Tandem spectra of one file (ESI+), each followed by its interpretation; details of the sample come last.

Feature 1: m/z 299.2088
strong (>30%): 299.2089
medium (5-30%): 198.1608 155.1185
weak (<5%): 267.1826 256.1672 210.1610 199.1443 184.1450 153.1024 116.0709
Neutral losses: CH4O to 267.1826. Formula candidates: C14H27N4O3+, score 0.78. If right, neutral C14H26N4O3, [M+H]+. Assuming C14H27N4O3+: main product ions: 267.1826 C13H23N4O2+, 210.1610 C11H20N3O+, 199.1443 C10H19N2O2+, 198.1608 C10H20N3O+, 184.1450 C9H18N3O+, 155.1185 C8H15N2O+, 153.1024 C8H13N2O+, 116.0709 C5H10NO2+. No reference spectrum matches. Retention time: 2.5 min.

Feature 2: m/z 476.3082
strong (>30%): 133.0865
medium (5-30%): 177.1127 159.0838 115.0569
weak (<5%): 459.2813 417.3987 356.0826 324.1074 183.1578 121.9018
Likely decaethylene glycol, OCCOCCOCCOCCOCCOCCOCCOCCOCCOCCO (C20H42O11, [M+NH4]+). Class: Organooxygen compounds. (p = 0.90). Retention time: 2.5 min.
Structure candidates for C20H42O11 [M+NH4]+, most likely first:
- 0.90 decaethylene glycol, OCCOCCOCCOCCOCCOCCOCCOCCOCCOCCO
- 0.10 other
Peaks:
- 133.0865 = C6H13O3+
- 177.1127 = C8H17O4+
- 459.2813 = C20H43O11+ loss of NH3

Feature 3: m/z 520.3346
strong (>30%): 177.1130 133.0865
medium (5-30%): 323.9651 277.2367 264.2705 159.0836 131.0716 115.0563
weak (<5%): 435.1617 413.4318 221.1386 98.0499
Likely undecaethylene glycol, OCCOCCOCCOCCOCCOCCOCCOCCOCCOCCOCCO (C22H46O12, [M+NH4]+). Class: Organooxygen compounds. (p = 0.79). Retention time: 2.6 min.
Structure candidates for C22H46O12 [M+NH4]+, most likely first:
- 0.79 undecaethylene glycol, OCCOCCOCCOCCOCCOCCOCCOCCOCCOCCOCCO
- 0.21 other
Peaks:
- 131.0716 = C6H11O3+
- 133.0865 = C6H13O3+
- 177.1130 = C8H17O4+
- 221.1386 = C10H21O5+

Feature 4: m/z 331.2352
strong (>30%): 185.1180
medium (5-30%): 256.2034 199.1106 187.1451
Neutral losses: C2H5NO2 to 256.2034. Formula candidates: C15H31N4O4+, score 0.50. If right, neutral C15H30N4O4, [M+H]+. Assuming C15H31N4O4+: assigned ions: 256.2034 C13H26N3O2+, 187.1451 C9H19N2O2+, 185.1180 C10H17O3+. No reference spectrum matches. Retention time: 2.6 min.

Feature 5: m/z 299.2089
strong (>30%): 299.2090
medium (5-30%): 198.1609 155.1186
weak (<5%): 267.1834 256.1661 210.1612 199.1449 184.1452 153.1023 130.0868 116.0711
Formula candidates: C14H27N4O3+, score 0.85. If right, neutral C14H26N4O3, [M+H]+. Assuming C14H27N4O3+: main product ions: 267.1834 C13H23N4O2+, 256.1661 C12H22N3O3+, 210.1612 C11H20N3O+, 198.1609 C10H20N3O+, 184.1452 C9H18N3O+, 155.1186 C8H15N2O+, 153.1023 C8H13N2O+, 116.0711 C5H10NO2+. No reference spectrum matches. Retention time: 2.7 min.

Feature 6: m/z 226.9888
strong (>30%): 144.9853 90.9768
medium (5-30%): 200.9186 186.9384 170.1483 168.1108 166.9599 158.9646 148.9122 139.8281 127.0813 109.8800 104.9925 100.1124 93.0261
Likely inorganic or metal-containing ion. (p = 0.80). Retention time: 2.7 min.

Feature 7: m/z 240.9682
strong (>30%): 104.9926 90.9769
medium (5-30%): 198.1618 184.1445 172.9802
Likely salt cluster ion: C4H5O6Na4+. (p = 0.97). Retention time: 2.7 min.

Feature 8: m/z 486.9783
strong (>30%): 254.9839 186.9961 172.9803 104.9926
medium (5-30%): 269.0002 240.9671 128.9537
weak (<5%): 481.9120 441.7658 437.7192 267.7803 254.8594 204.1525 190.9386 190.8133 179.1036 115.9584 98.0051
Likely salt cluster ion: C10H12O10F3Na6+. (p = 0.77). Retention time: 2.7 min.

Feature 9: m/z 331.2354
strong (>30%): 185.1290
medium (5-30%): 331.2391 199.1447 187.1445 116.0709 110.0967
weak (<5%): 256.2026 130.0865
Low-mass fragments fit 116.0709 C5H10NO2+, 110.0967 C7H12N+. Formula candidates: C15H31N4O4+, score 0.17. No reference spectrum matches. Retention time: 2.8 min.

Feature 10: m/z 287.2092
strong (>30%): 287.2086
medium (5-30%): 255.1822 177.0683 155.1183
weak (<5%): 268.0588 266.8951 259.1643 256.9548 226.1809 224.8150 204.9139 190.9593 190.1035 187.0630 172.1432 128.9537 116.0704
Neutral losses: CH4O to 255.1822. Low-mass fragments fit 155.1183 C8H15N2O+. Formula: undetermined. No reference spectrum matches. Retention time: 2.8 min.

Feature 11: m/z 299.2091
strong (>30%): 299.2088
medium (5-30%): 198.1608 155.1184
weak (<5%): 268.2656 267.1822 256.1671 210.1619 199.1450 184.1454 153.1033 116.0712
Neutral losses: CH4O to 267.1822. Low-mass fragments fit 155.1184 C8H15N2O+, 116.0712 C5H10NO2+. Formula candidates: C14H27N4O3+, score 0.15. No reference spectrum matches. Retention time: 2.8 min.

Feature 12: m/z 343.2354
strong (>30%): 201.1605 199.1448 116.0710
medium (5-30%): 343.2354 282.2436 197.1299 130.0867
Low-mass fragments fit 130.0867 C6H12NO2+, 116.0710 C5H10NO2+. Formula: undetermined. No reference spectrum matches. Retention time: 2.9 min.

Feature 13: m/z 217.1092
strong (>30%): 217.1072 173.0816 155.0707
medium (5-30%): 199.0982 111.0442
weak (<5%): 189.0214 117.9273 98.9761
Neutral losses: H2O to 199.0982. Low-mass fragments fit 173.0816 C8H13O4+, 155.0707 C8H11O3+. Formula: undetermined. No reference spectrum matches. Retention time: 2.9 min.

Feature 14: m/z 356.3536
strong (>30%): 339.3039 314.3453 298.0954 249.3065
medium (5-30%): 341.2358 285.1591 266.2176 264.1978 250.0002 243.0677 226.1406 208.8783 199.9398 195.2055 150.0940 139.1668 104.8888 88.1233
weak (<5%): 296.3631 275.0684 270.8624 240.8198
Best ion formula, uncertain: C22H46NO2+. Much of the strong signal is not assigned to this ion. Retention time: 3.0 min.

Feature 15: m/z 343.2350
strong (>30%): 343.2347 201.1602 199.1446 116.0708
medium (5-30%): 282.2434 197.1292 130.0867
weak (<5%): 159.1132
Formula candidates: C16H31N4O4+, score 0.79. If right, neutral C16H30N4O4, [M+H]+. Assuming C16H31N4O4+: fragments: 201.1602 C10H21N2O2+, 199.1446 C10H19N2O2+, 197.1292 C10H17N2O2+, 130.0867 C6H12NO2+, 116.0708 C5H10NO2+. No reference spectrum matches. Retention time: 3.0 min.

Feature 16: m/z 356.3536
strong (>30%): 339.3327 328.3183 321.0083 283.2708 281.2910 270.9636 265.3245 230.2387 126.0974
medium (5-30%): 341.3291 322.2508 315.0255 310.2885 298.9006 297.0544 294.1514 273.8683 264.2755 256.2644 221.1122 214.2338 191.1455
Best ion formula, uncertain: C22H46NO2+. Much of the strong signal is not assigned to this ion. Retention time: 3.1 min.

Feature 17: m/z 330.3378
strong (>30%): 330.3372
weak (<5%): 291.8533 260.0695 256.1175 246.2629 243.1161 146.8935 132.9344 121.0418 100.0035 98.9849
Best ion formula, uncertain: C20H44NO2+. Retention time: 3.2 min.

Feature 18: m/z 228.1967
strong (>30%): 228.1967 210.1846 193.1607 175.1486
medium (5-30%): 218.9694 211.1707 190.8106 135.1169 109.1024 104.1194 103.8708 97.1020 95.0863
Ion formula C13H26NO2+; adduct and structure open. This scan alone may not settle the call. (p = 0.98). Retention time: 3.2 min.
Peaks:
- 95.0863 = C7H11+
- 97.1020 = C7H13+
- 109.1024 = C8H13+
- 135.1169 = C10H15+ loss of C3H11NO2
- 175.1486 = C13H19+ loss of 2 H2O + NH3
- 211.1707 = C13H23O2+ loss of NH3
- 228.1967 = C13H26NO2+ (precursor)

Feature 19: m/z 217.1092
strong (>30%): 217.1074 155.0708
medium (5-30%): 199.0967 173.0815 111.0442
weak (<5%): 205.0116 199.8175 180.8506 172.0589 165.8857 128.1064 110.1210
Low-mass fragments fit 173.0815 C8H13O4+, 155.0708 C8H11O3+, 111.0442 C6H7O2+. Formula: undetermined. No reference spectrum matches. Retention time: 3.3 min.

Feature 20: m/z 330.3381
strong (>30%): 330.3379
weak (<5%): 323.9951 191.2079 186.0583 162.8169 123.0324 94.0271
Best ion formula, uncertain: C20H44NO2+. This scan alone may not settle the call. Retention time: 3.4 min.

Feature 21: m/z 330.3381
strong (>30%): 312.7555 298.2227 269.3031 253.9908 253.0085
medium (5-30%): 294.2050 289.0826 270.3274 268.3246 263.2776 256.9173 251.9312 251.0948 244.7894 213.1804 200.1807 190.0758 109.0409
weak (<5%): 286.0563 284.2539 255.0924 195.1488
Best ion formula, uncertain: C20H44NO2+. This scan alone may not settle the call. Much of the strong signal is not assigned to this ion. Retention time: 3.4 min.

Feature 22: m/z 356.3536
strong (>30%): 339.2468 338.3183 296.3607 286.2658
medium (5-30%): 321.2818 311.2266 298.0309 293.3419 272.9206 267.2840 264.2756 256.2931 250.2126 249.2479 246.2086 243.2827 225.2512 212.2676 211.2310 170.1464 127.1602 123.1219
Best ion formula, uncertain: C22H46NO2+. Much of the strong signal is not assigned to this ion. Retention time: 3.5 min.

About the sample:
Organism: Homo sapiens
Mass spectrometer: LTQ Orbitrap Velos
Preparation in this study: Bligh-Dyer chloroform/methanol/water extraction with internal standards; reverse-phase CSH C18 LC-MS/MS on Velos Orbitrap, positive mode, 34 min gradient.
Material: cells
Time: 48 h
Treatment: viral protein NSP5 plasmid
Strain: HEK293T
Data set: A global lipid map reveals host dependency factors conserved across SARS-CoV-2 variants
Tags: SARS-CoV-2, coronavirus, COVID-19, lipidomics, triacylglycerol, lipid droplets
